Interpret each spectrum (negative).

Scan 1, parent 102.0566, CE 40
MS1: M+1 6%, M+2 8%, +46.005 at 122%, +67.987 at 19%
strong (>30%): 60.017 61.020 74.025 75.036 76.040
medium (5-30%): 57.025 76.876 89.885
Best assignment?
Precursor loses C2H4 to 74.025. By mass alone: 74.025 C2H4NO2-. Often a marker: 74.025 (glycinate); isomers are possible. Retention 14.8 min.

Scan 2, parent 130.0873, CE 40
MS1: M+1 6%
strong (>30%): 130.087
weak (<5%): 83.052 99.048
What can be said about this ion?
Ion formula probably C6H12NO2-. Retention 14.1 min.

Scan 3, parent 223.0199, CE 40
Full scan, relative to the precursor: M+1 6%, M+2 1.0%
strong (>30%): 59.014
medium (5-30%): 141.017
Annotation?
Likely salt cluster ion: C6H9O6Na2-. Retention 14.3 min.

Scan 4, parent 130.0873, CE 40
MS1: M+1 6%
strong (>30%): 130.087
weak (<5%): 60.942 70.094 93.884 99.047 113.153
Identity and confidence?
Ion formula C6H12NO2-; adduct and structure open. Retention 15.1 min.

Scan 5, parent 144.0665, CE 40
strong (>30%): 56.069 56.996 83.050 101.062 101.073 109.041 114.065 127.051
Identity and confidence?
Ion formula C6H10NO3-; adduct and structure open. Some main peaks are unassigned, so the spectrum may be mixed. The spectrum may be mixed. Retention 15.0 min.

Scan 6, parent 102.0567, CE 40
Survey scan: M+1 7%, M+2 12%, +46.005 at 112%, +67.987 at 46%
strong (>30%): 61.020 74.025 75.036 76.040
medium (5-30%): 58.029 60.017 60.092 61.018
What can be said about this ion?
Precursor loses C2H4 to 74.025. By mass alone: 74.025 C2H4NO2-. Often a marker: 74.025 (glycinate); isomers are possible. Retention 14.4 min.

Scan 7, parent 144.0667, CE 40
strong (>30%): 59.014 [C2H3O2- (loss of C4H7NO)] 63.928 74.025 [C2H4NO2- (loss of C4H6O)] 90.935 102.057 [C4H8NO2- (loss of C2H2O)] 128.035 [C5H6NO3- (loss of CH4)]
medium (5-30%): 50.946 51.078
Best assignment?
Likely formula C6H11NO3 ([M-H]-, ion C6H10NO3-). Class: Carboxylic acids and derivatives. The spectrum may be mixed. Retention 15.6 min.
Candidates for C6H11NO3 [M-H]-, with the chance of each: 8% 2-acetamidobutanoic acid, CCC(NC(C)=O)C(=O)O; 6% 2-amino-5-hydroxyhex-5-enoic acid, C=C(O)CCC(N)C(=O)O; 3% 4-acetamidobutanoate, CC(=O)NCCCC(=O)O; 83% something else

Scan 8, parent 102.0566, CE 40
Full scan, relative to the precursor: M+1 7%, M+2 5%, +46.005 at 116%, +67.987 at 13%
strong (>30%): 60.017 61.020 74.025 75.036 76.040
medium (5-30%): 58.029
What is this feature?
Precursor loses C2H4 to 74.025. By mass alone: 74.025 C2H4NO2-. Often a marker: 74.025 (glycinate); isomers are possible. Retention 15.4 min.

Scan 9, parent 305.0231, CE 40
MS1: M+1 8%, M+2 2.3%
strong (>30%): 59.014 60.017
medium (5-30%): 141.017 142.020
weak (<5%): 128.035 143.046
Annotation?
Likely salt cluster ion: C8H12O8Na3-. Retention 14.2 min.

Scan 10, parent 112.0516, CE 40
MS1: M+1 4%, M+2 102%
strong (>30%): 112.052 [precursor]
weak (<5%): 68.002 [C2N2O-•] 77.901 77.978
Identity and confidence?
Likely formula C4H7N3O ([M-H]-, ion C4H6N3O-). Retention 14.3 min.

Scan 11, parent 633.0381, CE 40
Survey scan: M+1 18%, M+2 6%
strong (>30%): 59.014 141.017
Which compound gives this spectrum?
Likely salt cluster ion: C16H24O16Na7-. Retention 14.2 min.

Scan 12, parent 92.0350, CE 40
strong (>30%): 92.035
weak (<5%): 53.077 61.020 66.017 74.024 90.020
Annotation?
Ion formula probably C2H6NO3-. Retention 14.5 min.

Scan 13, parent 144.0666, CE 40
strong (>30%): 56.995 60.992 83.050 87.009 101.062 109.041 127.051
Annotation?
Ion formula C6H10NO3-; adduct and structure open. Some main peaks are unassigned, so the spectrum may be mixed. The spectrum may be mixed. Retention 15.2 min.

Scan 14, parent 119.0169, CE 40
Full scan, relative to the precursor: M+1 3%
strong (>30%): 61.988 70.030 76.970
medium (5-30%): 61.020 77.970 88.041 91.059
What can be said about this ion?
Precursor loses C3H6 to 76.970. Retention 14.3 min.

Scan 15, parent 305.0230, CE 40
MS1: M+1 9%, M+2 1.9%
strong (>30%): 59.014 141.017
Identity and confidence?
Likely salt cluster ion: C8H12O8Na3-. Retention 14.3 min.

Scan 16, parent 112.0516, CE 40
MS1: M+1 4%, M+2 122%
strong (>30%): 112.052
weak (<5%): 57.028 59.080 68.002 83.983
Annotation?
Likely formula C4H7N3O ([M-H]-, ion C4H6N3O-). Retention 15.5 min.

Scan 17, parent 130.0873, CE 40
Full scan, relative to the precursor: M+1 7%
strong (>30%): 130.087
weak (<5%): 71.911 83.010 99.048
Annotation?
Ion formula C6H12NO2-; adduct and structure open. Retention 14.3 min.

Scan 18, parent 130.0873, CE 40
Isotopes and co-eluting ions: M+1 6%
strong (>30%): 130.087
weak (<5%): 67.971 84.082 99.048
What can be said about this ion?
Ion formula C6H12NO2-; adduct and structure open. Retention 15.5 min.

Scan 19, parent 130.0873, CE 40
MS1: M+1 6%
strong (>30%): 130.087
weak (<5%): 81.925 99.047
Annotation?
Ion formula C6H12NO2-; adduct and structure open. A better scan would help confirm this. Retention 14.7 min.

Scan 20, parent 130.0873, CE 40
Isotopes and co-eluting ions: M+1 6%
strong (>30%): 85.066 [C5H9O- (loss of CH3NO)]
medium (5-30%): 50.031 59.014 [C2H3O2- (loss of C4H9N)] 73.048 87.028 106.005
Which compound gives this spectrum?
Ion formula C6H12NO2-; adduct and structure open. A better scan would help confirm this. Retention 15.6 min.

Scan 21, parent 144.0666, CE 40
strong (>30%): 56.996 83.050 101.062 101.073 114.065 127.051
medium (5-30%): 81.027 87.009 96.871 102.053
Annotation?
Ion formula C6H10NO3-; adduct and structure open. Some main peaks are unassigned, so the spectrum may be mixed. The spectrum may be mixed. Retention 14.6 min.

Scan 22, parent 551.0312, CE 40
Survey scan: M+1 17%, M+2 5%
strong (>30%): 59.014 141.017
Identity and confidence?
Likely salt cluster ion: C14H21O14Na6-. Retention 14.1 min.

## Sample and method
Sample origin: Mus musculus
Instrument: Thermo Q Exactive Orbitrap
Preparation in this study: Organoids washed in PBS, flash-frozen; extracted with 80% methanol and freeze-thaw, speedvac dried, resuspended in 80% acetonitrile; HILIC (XBridge BEH Amide) Q Exactive Orbitrap, polarity switching, m/z 60-900, data-dependent MS2.
Extract: 80% methanol
Genotype: wild type
Strain: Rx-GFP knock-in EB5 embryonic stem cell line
Material: embryonic stem cell derived eye organoids
Treatment: none (no isotopic labeling)
Data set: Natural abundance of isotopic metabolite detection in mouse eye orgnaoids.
